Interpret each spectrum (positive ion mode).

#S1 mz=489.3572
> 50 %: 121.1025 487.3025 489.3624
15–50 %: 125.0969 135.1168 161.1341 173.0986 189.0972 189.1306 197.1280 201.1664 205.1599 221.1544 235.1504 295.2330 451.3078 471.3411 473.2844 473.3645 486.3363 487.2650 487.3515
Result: Best ion formula, uncertain: C30H49O5+. Elutes at 436 s.

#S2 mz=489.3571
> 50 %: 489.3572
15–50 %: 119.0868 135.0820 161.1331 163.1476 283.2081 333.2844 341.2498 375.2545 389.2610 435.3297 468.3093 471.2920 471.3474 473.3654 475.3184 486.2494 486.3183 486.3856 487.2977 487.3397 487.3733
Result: Best ion formula, uncertain: C30H49O5+. Elutes at 437 s.

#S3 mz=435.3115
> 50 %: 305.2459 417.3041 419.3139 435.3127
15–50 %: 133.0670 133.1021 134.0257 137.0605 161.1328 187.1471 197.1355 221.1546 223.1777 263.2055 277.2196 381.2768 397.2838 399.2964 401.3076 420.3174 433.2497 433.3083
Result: Best ion formula, uncertain: C26H43O5+. Elutes at 437 s.

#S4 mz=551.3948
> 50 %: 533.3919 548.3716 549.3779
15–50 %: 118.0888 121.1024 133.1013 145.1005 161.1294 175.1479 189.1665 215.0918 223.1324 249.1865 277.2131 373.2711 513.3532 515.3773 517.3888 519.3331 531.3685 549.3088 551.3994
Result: Neutral losses: 2 H2O to 515.3773. Small ions: 121.1024 C9H13+. Elutes at 437 s.

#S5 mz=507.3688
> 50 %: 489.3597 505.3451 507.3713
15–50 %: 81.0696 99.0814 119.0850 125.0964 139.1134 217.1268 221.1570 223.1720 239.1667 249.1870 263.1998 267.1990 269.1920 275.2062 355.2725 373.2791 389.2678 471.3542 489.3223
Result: Best ion formula, uncertain: C30H51O6+. Elutes at 439 s.

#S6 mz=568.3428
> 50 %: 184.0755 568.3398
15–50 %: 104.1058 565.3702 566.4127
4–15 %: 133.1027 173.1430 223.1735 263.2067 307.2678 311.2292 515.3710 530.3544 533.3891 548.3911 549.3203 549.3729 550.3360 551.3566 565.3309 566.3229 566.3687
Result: Best ion formula, uncertain: C30H51NO7P+. Elutes at 439 s.

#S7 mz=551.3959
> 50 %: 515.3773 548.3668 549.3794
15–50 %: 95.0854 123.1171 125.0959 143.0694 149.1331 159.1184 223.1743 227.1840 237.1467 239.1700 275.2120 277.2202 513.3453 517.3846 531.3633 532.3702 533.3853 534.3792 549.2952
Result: Neutral losses: H2O to 533.3853, 2 H2O to 515.3773. Small ions: 159.1184 C12H15+. Elutes at 440 s.

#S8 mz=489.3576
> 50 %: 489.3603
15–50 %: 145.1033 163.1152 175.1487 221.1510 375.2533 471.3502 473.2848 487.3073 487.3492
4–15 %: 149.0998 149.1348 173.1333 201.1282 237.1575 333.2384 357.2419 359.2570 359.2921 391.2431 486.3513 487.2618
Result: Best ion formula, uncertain: C30H49O5+. Elutes at 440 s.

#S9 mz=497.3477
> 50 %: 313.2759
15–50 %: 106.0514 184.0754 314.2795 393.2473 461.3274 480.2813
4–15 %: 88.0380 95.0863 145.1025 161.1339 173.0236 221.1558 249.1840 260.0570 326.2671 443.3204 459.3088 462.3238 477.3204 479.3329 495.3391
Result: Neutral losses: 2 H2O to 461.3274. Small ions: 161.1339 C12H17+, 145.1025 C11H13+, 95.0863 C7H11+. Elutes at 441 s.

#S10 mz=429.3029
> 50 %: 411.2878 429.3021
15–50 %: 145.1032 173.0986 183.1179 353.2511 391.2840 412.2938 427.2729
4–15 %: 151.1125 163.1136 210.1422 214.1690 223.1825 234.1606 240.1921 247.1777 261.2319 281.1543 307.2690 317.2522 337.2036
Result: Best ion formula, uncertain: C27H41O4+. Elutes at 441 s.

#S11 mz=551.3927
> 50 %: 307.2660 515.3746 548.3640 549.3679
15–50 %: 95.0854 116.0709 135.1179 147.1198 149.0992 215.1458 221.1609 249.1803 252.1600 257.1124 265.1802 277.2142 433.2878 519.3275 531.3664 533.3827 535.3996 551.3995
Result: Neutral losses: H2O to 533.3827, 2 H2O to 515.3746. Small ions: 135.1179 C10H15+, 116.0709 C5H10NO2+. Elutes at 444 s.

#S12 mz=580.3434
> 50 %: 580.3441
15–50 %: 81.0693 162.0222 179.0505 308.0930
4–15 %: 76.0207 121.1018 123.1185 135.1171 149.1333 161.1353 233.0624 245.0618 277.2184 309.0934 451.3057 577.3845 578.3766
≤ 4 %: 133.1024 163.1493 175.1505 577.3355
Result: Tentatively CC(C)=CCCC(C)=CCCC(C)=CCCC(C)=CCSCC(NC(=O)CCC(N)C(=O)O)C(=O)NCC(=O)O or a related isomer (C30H49N3O6S, [M+H]+). Estimated probability 0.62. Elutes at 445 s.
Candidates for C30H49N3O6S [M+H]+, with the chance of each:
- 0.62 CC(C)=CCCC(C)=CCCC(C)=CCCC(C)=CCSCC(NC(=O)CCC(N)C(=O)O)C(=O)NCC(=O)O
- 0.09 CC(C)=CCCC(C)=CCCC(C)=CCCC(C)=CCNC(CCC(=O)NC(CS)C(=O)NCC(=O)O)C(=O)O
- 0.29 none of these
Assigned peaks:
- 76.0207 C2H6NS+
- 81.0693 C6H9+
- 121.1018 C9H13+
- 123.1185 C9H15+
- 133.1024 C10H13+
- 135.1171 C10H15+
- 149.1333 C11H17+
- 161.1353 C9H21S+
- 162.0222 C5H8NO3S+
- 163.1493 C12H19+
- 175.1505 C13H19+
- 580.3441 C30H50N3O6S+ precursor

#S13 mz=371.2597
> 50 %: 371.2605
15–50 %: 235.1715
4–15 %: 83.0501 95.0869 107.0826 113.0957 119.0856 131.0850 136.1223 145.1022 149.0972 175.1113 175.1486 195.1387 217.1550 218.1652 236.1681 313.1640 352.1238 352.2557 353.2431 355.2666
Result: The ion is C24H35O3+. Elutes at 445 s.

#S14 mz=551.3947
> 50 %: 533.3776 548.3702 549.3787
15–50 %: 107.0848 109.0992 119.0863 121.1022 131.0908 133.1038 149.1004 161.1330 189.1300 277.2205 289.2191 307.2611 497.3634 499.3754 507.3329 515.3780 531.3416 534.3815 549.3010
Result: Neutral losses: 2 H2O to 515.3780, 3 H2O to 497.3634. Small ions: 121.1022 C9H13+, 119.0863 C9H11+. Elutes at 445 s.

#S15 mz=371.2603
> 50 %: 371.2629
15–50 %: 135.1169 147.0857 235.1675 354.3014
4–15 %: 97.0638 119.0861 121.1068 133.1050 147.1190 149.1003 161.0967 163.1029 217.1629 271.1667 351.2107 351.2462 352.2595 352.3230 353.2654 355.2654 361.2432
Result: Best ion formula, uncertain: C24H35O3+. This scan alone may not settle the call. Elutes at 446 s.

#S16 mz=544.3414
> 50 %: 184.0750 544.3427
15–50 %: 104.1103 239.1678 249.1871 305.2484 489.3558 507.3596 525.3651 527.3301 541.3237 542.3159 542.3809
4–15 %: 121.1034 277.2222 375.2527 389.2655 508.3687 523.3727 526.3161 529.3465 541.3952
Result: Best ion formula, uncertain: C28H51NO7P+. Elutes at 446 s.

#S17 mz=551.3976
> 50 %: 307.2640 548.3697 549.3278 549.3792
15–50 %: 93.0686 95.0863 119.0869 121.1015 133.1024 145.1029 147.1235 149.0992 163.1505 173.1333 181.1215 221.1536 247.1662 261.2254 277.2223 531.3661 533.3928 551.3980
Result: Small ions: 163.1505 C12H19+, 147.1235 C5H15N4O+, 145.1029 C11H13+, 133.1024 C10H13+, 119.0869 C9H11+, 95.0863 C7H11+. Elutes at 446 s.

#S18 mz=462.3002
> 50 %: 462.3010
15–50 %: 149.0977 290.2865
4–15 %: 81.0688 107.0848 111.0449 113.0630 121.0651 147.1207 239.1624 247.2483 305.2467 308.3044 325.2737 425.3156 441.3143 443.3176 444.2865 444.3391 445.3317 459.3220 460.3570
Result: Best ion formula, uncertain: C23H45NO6P+. This scan alone may not settle the call. Elutes at 447 s.

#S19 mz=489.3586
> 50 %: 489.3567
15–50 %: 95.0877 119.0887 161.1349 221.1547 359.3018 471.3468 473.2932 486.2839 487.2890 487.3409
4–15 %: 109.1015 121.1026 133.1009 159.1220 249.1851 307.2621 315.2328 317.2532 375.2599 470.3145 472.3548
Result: Best ion formula, uncertain: C30H49O5+. Elutes at 447 s.

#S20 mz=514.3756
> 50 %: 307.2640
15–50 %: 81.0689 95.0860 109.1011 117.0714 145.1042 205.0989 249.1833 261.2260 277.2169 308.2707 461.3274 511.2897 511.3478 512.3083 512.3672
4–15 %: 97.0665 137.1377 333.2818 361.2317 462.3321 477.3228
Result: Best ion formula, uncertain: C28H52NO7+. Estimated probability 0.60. Elutes at 448 s.
Assigned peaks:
- 81.0689 C6H9+
- 95.0860 C7H11+
- 97.0665 C6H9O+
- 109.1011 C8H13+
- 117.0714 C9H9+
- 277.2169 C18H29O2+
- 307.2640 C20H35O2+
- 333.2818 C22H37O2+
- 461.3274 C28H45O5+ (2 H2O + NH3 lost)

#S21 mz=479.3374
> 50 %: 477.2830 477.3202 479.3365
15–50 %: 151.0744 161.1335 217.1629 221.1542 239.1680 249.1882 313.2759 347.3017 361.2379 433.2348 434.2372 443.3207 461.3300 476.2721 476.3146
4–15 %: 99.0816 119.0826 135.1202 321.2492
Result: Best ion formula, uncertain: C28H47O6+. Elutes at 449 s.

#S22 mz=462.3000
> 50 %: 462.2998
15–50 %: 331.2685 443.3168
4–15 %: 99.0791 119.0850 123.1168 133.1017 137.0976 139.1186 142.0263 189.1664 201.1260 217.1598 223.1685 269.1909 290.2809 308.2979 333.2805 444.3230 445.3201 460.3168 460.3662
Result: Best ion formula, uncertain: C23H45NO6P+. This scan alone may not settle the call. Estimated probability 0.85. Elutes at 449 s.
Assigned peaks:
- 119.0850 C9H11+
- 123.1168 C9H15+
- 133.1017 C10H13+
- 137.0976 C9H13O+
- 142.0263 C2H9NO4P+
- 189.1664 C14H21+
- 217.1598 C15H21O+
- 223.1685 C14H23O2+
- 269.1909 C12H30O4P+
- 308.2979 C20H38NO+
- 333.2805 C22H37O2+
- 462.2998 C23H45NO6P+ precursor

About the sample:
Organism or sample type: Mus musculus
Instrument: maXis
Preparation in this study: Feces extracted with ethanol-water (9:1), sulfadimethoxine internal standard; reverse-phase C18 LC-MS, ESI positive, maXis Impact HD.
Material: feces
Method: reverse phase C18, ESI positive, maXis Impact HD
Time: 6 months
Strain: C57Bl/6
Extract: ethanol-water (9:1)
Antibiotics: none
Genotype: Cd8a knockout
Treatment: high-fat diet
Health: obese, CD8KO
Title: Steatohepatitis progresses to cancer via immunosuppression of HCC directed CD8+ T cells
